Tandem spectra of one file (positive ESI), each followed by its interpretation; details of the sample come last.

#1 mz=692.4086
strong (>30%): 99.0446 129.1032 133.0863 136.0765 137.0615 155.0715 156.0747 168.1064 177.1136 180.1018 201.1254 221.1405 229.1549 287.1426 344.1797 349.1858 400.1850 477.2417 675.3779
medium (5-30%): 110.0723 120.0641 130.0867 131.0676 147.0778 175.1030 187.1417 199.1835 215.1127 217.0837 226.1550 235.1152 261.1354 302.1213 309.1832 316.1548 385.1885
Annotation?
Best ion formula, uncertain: C30H62NO16+. Another ion of the same compound would help confirm this. It comes off at 251 s.
Fragment ions: 99.0446 C5H7O2+; 133.0863 C6H13O3+; 177.1136 C11H15NO+•; 180.1018 C10H14NO2+; 221.1405 C13H19NO2+•; 261.1354 C15H19NO3+•; 287.1426 C21H19O+; 309.1832 C21H25O2+; 316.1548 C18H22NO4+; 349.1858 C16H29O8+; 675.3779 C30H59O16+ (NH3 lost)

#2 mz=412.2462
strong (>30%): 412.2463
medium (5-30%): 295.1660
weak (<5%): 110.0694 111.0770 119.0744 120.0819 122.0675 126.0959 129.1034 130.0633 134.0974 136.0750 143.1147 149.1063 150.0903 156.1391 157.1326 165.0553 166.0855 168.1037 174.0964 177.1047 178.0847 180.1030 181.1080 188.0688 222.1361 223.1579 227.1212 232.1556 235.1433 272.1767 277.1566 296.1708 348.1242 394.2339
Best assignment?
Fragments with one fitting formula: 156.1391 C9H18NO+, 134.0974 C9H12N+, 120.0819 C8H10N+. Possible markers: 120.0819 (phenylalanine immonium). It comes off at 247 s.

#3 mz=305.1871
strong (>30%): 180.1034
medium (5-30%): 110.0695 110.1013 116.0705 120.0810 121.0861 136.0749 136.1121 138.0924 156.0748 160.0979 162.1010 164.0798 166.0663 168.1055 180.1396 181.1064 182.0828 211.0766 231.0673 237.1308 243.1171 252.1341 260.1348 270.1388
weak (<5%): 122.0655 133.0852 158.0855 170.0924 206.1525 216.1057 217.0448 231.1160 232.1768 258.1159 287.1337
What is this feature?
Fragments with one fitting formula: 138.0924 C8H12NO+, 136.1121 C9H14N+, 120.0810 C8H10N+, 116.0705 C5H10NO2+. Possible markers: 120.0810 (phenylalanine immonium). It comes off at 247 s.

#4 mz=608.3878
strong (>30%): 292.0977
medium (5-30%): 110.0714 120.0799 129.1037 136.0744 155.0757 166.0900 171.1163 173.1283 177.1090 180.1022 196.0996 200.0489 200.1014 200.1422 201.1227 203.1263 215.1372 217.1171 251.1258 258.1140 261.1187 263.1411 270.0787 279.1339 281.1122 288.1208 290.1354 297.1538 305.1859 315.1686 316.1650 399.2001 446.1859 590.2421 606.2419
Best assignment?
Best ion formula, uncertain: C26H58NO14+. A better scan would help confirm this. It comes off at 246 s.

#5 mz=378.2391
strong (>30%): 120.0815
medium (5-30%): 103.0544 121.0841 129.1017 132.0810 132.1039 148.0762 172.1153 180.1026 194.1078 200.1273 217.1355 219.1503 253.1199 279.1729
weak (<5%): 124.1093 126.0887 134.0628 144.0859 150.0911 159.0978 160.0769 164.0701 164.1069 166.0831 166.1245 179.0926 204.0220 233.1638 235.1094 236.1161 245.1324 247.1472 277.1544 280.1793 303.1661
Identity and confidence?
Best ion formula, uncertain: C20H32N3O4+. It comes off at 249 s.
Fragment ions: 103.0544 C8H7+; 120.0815 C8H10N+; 129.1017 C6H13N2O+; 132.0810 C9H10N+; 148.0762 C9H10NO+; 150.0911 C9H12NO+; 164.1069 C10H14NO+; 166.0831 C4H12N3O4+; 180.1026 C10H14NO2+; 200.1273 C10H18NO3+; 219.1503 C13H19N2O+; 235.1094 C12H15N2O3+; 247.1472 C19H19+; 253.1199 C12H17N2O4+; 280.1793 C18H22N3+ (C2H10O4 lost)
Candidates for C20H31N3O4 [M+H]+, with the chance of each: Phe-Val-Ile, CCC(C)C(NC(=O)C(NC(=O)C(N)Cc1ccccc1)C(C)C)C(=O)O, p=0.21; Val-Phe-Ile, CCC(C)C(NC(=O)C(Cc1ccccc1)NC(=O)C(N)C(C)C)C(=O)O, p=0.06; Phe-Val-Leu, CC(C)CC(NC(=O)C(NC(=O)C(N)Cc1ccccc1)C(C)C)C(=O)O, p=0.04; none of these, p=0.69

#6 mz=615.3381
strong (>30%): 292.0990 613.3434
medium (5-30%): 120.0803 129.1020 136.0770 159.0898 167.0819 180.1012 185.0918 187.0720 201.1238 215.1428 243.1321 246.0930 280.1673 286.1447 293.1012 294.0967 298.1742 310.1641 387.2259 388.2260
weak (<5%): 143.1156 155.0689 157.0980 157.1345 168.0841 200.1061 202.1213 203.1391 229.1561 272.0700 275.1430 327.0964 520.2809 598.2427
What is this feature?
Ion C27H47N6O10+, likely [M+H]+ of C27H46N6O10; structure open. A better scan would help confirm this. It comes off at 243 s.
Fragment ions: 120.0803 C8H10N+; 129.1020 C6H13N2O+; 157.0980 C7H13N2O2+; 157.1345 C8H17N2O+; 167.0819 C8H11N2O2+; 180.1012 C10H14NO2+; 185.0918 C8H13N2O3+; 201.1238 C9H17N2O3+; 215.1428 C15H19O+; 229.1561 C11H21N2O3+; 275.1430 C20H19O+; 286.1447 C17H20NO3+; 292.0990 C6H18N3O10+

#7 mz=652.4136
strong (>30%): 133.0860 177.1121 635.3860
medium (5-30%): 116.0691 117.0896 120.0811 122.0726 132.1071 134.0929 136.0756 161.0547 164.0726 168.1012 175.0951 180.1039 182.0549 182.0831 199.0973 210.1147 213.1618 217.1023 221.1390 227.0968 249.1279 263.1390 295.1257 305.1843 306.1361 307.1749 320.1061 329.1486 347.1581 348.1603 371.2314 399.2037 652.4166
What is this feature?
Best ion formula, uncertain: C28H62NO15+. It comes off at 252 s.
Fragment ions: 122.0726 C8H10O+•; 133.0860 C6H13O3+; 168.1012 C9H14NO2+; 177.1121 C8H17O4+; 199.0973 C10H15O4+; 217.1023 C17H13+; 221.1390 C10H21O5+; 249.1279 C18H17O+; 307.1749 C14H27O7+; 329.1486 C15H23NO7+•; 347.1581 C15H25NO8+•; 635.3860 C28H59O15+ (NH3 lost); 652.4166 precursor

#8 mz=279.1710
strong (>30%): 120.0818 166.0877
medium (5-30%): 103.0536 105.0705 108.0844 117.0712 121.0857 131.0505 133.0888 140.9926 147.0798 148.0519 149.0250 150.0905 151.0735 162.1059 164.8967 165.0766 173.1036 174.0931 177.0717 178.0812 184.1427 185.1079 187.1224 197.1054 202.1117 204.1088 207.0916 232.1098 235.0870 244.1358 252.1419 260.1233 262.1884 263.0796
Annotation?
Ion C15H23N2O3+, likely [M+H]+ of C15H22N2O3; structure open. It comes off at 254 s.

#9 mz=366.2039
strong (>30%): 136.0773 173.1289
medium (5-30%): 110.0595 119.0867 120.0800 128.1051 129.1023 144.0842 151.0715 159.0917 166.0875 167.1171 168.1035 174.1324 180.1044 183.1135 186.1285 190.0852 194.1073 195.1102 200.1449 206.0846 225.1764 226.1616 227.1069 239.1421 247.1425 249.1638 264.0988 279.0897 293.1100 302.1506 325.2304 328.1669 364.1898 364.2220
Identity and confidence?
Best ion formula, uncertain: C18H28N3O5+. It comes off at 240 s.
Fragment ions: 110.0595 C6H8NO+; 119.0867 C9H11+; 120.0800 C8H10N+; 129.1023 C6H13N2O+; 151.0715 C4H11N2O4+; 159.0917 C10H11N2+; 166.0875 C9H12NO2+; 167.1171 C9H15N2O+; 173.1289 C8H17N2O2+; 183.1135 C9H15N2O2+; 186.1285 C13H16N+; 190.0852 C11H12NO2+; 227.1069 C15H15O2+; 239.1421 C17H19O+; 247.1425 C14H19N2O2+; 264.0988 C12H14N3O4+; 302.1506 C16H20N3O3+ (C2H8O2 lost)
Candidates for C18H27N3O5 [M+H]+, with the chance of each: Ser-Leu-Phe, CC(C)CC(NC(=O)C(N)CO)C(=O)NC(Cc1ccccc1)C(=O)O, p=0.14; Thr-Val-Phe, CC(C)C(NC(=O)C(N)C(C)O)C(=O)NC(Cc1ccccc1)C(=O)O, p=0.07; Ser-Ile-Phe, CCC(C)C(NC(=O)C(N)CO)C(=O)NC(Cc1ccccc1)C(=O)O, p=0.07; Val-Thr-Phe, CC(C)C(N)C(=O)NC(C(=O)NC(Cc1ccccc1)C(=O)O)C(C)O, p=0.03; none of these, p=0.69

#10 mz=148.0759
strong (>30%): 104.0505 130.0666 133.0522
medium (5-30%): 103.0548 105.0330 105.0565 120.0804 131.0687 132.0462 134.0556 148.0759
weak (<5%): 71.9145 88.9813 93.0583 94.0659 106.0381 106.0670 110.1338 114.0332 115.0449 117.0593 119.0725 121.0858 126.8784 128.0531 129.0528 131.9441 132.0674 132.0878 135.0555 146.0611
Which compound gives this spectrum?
[M+H]+ of C9H9NO; best candidate, uncertain: 3-methyl-2-oxindole, CC1C(O)=Nc2ccccc21. It comes off at 249 s.
Fragment ions: 103.0548 C8H7+ (CH3NO lost); 104.0505 C7H6N+ (C2H4O lost); 105.0330 C7H5O+ (C2H5N lost); 120.0804 C8H10N+ (CO lost); 133.0522 C8H7NO+•; 148.0759 precursor
Candidates for C9H9NO [M+H]+, with the chance of each: 3-methyl-2-oxindole, CC1C(O)=Nc2ccccc21, p=0.63; 2-methyl-1H-indol-3-ol, Cc1[nH]c2ccccc2c1O, p=0.06; none of these, p=0.31

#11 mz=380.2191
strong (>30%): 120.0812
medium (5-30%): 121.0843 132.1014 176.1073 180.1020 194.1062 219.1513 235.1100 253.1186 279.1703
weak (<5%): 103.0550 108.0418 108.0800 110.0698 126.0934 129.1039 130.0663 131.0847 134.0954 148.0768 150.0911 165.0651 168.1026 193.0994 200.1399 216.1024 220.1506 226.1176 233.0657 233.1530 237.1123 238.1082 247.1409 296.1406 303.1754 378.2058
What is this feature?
Best ion formula, uncertain: C19H30N3O5+. It comes off at 248 s.
Fragment ions: 108.0800 C7H10N+; 120.0812 C8H10N+; 132.1014 C6H14NO2+; 148.0768 C9H10NO+; 176.1073 C11H14NO+; 180.1020 C10H14NO2+; 253.1186 C12H17N2O4+; 279.1703 C15H23N2O3+

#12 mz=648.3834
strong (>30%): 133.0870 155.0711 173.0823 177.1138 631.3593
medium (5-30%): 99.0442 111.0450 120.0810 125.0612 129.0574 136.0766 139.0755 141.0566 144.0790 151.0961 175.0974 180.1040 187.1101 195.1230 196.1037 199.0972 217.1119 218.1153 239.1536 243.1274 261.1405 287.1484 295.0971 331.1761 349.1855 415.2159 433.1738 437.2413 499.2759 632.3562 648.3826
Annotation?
Best ion formula, uncertain: C28H58NO15+. It comes off at 243 s.
Fragment ions: 99.0442 C5H7O2+; 111.0450 C6H7O2+; 133.0870 C6H13O3+; 139.0755 C8H11O2+; 151.0961 C6H15O4+; 155.0711 C8H11O3+; 175.0974 C8H15O4+; 177.1138 C11H15NO+•; 195.1230 C8H19O5+; 199.0972 C10H15O4+; 287.1484 C14H23O6+; 295.0971 C18H15O4+; 331.1761 C16H27O7+; 349.1855 C16H29O8+; 415.2159 C17H35O11+; 499.2759 C22H43O12+; 648.3826 precursor

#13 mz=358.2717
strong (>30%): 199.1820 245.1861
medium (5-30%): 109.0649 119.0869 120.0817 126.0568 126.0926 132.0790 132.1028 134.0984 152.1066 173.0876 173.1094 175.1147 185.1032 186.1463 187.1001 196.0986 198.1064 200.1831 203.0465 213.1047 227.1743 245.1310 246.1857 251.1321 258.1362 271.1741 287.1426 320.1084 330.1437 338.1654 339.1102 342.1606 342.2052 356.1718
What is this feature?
Best ion formula, uncertain: C18H36N3O4+. A better scan would help confirm this. It comes off at 248 s.

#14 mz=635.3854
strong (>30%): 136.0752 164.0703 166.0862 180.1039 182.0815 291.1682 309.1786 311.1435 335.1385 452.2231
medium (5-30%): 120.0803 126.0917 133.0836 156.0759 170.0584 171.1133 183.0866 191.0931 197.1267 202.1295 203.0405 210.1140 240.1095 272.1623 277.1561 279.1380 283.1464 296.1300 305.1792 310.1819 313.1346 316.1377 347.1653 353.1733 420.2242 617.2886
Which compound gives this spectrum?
Fragments with one fitting formula: 120.0803 C8H10N+. Possible markers: 120.0803 (phenylalanine immonium). It comes off at 253 s.

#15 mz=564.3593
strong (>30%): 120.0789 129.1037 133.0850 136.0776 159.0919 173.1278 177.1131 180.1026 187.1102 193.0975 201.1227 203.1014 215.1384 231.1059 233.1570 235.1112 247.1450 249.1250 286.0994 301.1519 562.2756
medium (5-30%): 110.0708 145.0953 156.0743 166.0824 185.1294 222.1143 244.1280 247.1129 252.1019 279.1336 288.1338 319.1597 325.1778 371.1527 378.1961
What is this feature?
Composition C24H54NO13+; not identified further. A better scan would help confirm this. It comes off at 237 s.

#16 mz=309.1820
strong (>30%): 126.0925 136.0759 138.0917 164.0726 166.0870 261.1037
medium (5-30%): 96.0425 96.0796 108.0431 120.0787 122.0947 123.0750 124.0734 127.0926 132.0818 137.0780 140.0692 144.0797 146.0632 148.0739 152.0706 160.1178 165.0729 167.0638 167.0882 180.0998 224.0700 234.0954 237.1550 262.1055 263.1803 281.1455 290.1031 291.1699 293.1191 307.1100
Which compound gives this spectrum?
Composition C16H25N2O4+; not identified further. A better scan would help confirm this. Some main peaks are unassigned, so the spectrum may be mixed. It comes off at 251 s.

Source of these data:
Sample origin: Homo sapiens
MS platform: maXis
Study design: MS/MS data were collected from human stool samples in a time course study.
Material: stool
Method: maXis instrument, MS/MS
Data set: Human Stool Study from Human Stool
MassIVE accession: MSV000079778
